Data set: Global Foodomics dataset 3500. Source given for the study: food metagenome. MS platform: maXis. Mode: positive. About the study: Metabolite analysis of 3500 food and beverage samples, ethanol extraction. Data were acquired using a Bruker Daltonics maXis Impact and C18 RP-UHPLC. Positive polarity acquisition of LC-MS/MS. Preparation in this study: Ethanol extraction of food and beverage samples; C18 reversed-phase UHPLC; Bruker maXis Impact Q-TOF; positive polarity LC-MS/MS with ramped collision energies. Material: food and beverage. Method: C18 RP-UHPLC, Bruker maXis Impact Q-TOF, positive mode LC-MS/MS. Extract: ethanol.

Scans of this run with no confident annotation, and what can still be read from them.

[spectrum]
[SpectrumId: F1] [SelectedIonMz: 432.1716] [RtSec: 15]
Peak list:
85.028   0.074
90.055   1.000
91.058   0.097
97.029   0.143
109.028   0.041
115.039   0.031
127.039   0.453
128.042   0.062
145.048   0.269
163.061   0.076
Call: Best ion formula, uncertain: C15H30NO13+. Confidence 0.58.
Peaks: 127.039 C6H7O3+; 109.028 C6H5O2+; 97.029 C5H5O2+; 85.028 C4H5O2+

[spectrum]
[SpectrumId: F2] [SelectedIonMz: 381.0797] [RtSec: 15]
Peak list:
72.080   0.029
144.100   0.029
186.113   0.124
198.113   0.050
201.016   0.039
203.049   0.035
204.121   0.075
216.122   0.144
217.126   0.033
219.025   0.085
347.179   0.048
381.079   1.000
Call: Ion formula C15H18NaO10+; adduct and structure open. A better scan would help confirm this.

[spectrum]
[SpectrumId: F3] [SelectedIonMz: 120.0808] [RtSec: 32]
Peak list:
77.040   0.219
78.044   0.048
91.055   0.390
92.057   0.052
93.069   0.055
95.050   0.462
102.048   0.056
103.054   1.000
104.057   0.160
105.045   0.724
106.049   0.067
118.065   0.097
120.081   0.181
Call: Ion formula C8H10N+; adduct and structure open. A better scan would help confirm this.

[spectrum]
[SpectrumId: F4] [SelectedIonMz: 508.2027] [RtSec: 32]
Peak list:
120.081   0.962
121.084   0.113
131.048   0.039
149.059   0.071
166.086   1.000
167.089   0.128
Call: Best ion formula, uncertain: C21H34NO13+. This ion alone may not settle the call. Confidence 0.80.
Peaks: 166.086 C9H12NO2+; 149.059 C9H9O2+; 120.081 C8H10N+

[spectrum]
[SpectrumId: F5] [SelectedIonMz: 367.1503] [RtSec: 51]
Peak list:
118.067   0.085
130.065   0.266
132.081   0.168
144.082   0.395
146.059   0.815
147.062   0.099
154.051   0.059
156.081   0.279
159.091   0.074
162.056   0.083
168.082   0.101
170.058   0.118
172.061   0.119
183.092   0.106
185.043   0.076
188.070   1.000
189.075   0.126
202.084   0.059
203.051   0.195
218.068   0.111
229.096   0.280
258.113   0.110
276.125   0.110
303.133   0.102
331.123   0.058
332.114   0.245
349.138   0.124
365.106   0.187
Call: Likely 1-beta-D-Glucopyranosyl-L-tryptophan, NC(Cc1cn(C2OC(CO)C(O)C(O)C2O)c2ccccc12)C(=O)O (C17H22N2O7, [M+H]+). Class: Nucleoside and nucleotide analogues. Confidence 0.71.
Peaks: 349.138 C17H21N2O6+ loss of H2O; 332.114 C17H18NO6+ loss of H2O + NH3; 303.133 C16H19N2O4+ loss of CH2O2 + H2O; 258.113 C15H16NO3+; 218.068 C11H10N2O3+•; 188.070 C11H10NO2+; 183.092 C12H11N2+; 172.061 C7H10NO4+; 170.058 C8H10O4+•; 159.091 C10H11N2+ tryptophan immonium; 156.081 C11H10N+; 154.051 C7H8NO3+; 146.059 C9H8NO+; 132.081 C9H10N+; 130.065 C9H8N+ indolylmethyl (quinolinium)
Possible structures for C17H22N2O7 [M+H]+ (probability): 1-beta-D-Glucopyranosyl-L-tryptophan, NC(Cc1cn(C2OC(CO)C(O)C(O)C2O)c2ccccc12)C(=O)O 0.71; Tryptophan 2-C-mannoside, NC(Cc1c(C2OC(CO)C(O)C(O)C2O)[nH]c2ccccc12)C(=O)O 0.09; something else 0.20

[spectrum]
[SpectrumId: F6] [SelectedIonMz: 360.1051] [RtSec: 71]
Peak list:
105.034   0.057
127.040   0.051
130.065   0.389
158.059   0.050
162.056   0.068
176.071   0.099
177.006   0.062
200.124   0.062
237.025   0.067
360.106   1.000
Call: Best ion formula, uncertain: C16H19NNaO7+. This ion alone may not settle the call. Confidence 0.81.
Peaks: 360.106 C16H19NNaO7+ (precursor); 237.025 C8H8NNaO6+•; 176.071 C10H10NO2+; 162.056 C9H8NO2+; 158.059 C8H9NNaO+; 130.065 C9H8N+; 127.040 C6H7O3+; 105.034 C7H5O+

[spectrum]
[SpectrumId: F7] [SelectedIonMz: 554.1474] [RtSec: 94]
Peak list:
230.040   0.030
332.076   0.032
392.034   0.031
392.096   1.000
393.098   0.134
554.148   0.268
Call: Best ion formula, uncertain: C22H29NNaO14+. A better scan would help confirm this. Confidence 0.77.
Peaks: 554.148 C22H29NNaO14+ (precursor); 392.096 C16H19NNaO9+

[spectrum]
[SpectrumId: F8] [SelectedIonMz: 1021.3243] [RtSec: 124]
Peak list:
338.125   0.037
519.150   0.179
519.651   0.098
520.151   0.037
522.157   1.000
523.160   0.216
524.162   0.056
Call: Ion formula C44H58N2NaO24+; adduct and structure open. This ion alone may not settle the call. Some main peaks are unassigned, so the spectrum may be mixed.

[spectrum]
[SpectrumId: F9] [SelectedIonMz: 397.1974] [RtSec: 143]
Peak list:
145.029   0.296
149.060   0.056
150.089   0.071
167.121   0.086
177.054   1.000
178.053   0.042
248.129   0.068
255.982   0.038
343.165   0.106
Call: Ion C19H29N2O7+, likely [M+H]+ of C19H28N2O7; structure open. Confidence 0.81.
Peaks: 343.165 C19H23N2O4+ loss of 3 H2O; 248.129 C14H18NO3+; 177.054 C10H9O3+; 149.060 C9H9O2+

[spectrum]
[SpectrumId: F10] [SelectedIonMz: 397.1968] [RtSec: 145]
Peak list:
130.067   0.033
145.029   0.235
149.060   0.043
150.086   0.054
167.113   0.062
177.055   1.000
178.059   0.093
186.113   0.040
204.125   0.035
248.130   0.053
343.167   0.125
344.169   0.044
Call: Ion C19H29N2O7+, likely [M+H]+ of C19H28N2O7; structure open. Confidence 0.81.
Peaks: 343.167 C19H23N2O4+ loss of 3 H2O; 177.055 C10H9O3+; 149.060 C9H9O2+; 145.029 C9H5O2+

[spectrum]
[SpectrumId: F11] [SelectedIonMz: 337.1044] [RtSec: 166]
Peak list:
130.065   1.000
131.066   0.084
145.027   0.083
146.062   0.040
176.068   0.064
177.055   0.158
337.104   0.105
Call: Ion formula C18H18NaO5+; adduct and structure open. This ion alone may not settle the call. Some main peaks are unassigned, so the spectrum may be mixed.

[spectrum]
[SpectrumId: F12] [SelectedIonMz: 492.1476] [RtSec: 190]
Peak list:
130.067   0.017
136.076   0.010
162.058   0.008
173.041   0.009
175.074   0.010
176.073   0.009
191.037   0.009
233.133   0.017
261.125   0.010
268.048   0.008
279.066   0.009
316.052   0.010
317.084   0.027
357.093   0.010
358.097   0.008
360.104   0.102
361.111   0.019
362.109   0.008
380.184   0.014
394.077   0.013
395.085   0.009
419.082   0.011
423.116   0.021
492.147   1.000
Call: Best ion formula, uncertain: C21H27NNaO11+. Confidence 0.56.
Peaks: 492.147 C21H27NNaO11+ (precursor); 423.116 C19H21NO10+•; 419.082 C17H18NNaO10+•; 361.111 C13H22NaO10+; 360.104 C16H19NNaO7+; 357.093 C17H18NaO7+; 317.084 C11H18NaO9+; 261.125 C17H18NaO+; 233.133 C18H17+; 175.074 C9H12NaO2+; 136.076 C8H10NO+
Possible structures for C21H27NO11 [M+Na]+ (probability): O=C(Cc1c[nH]c2ccccc12)OC1C(O)C(O)C(OC2OCC(O)C(O)C2O)C(O)C1O 0.10; O=C(Cc1c[nH]c2ccccc12)OC1C(O)C(O)C(O)C(O)C1OC1OCC(O)C(O)C1O 0.03; something else 0.87

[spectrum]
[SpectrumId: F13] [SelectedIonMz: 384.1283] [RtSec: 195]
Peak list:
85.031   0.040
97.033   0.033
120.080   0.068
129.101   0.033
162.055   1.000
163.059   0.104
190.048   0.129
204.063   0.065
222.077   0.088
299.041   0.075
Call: Ion C17H22NO9+, likely [M+H]+ of C17H21NO9; structure open. Confidence 0.76.
Peaks: 299.041 C12H11O9+ loss of C5H11N; 222.077 C11H12NO4+; 162.055 C9H8NO2+; 120.080 C8H10N+

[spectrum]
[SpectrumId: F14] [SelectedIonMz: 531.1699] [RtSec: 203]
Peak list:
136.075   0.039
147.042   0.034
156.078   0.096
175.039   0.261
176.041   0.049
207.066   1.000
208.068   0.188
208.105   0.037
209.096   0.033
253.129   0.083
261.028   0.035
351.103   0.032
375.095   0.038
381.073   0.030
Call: Neutral losses: C12H20O10 to 207.066. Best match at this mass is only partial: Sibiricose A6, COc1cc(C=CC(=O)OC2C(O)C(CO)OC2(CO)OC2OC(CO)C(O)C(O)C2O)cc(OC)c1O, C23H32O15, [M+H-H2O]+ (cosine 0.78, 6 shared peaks).

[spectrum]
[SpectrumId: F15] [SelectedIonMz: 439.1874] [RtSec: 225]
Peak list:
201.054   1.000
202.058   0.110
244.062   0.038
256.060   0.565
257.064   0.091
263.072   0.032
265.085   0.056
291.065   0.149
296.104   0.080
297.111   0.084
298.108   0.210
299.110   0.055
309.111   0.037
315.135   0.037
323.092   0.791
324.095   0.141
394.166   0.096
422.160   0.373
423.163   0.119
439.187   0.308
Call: Ion C24H27N2O6+, likely [M+H]+ of C24H26N2O6; structure open. Confidence 0.85.
Peaks: 439.187 C24H27N2O6+ (precursor); 422.160 C24H24NO6+ loss of NH3; 394.166 C23H24NO5+ loss of CH3NO; 323.092 C19H15O5+; 298.108 C17H16NO4+; 297.111 C18H17O4+; 291.065 C18H11O4+; 265.085 C17H13O3+; 256.060 C14H10NO4+; 201.054 C12H9O3+
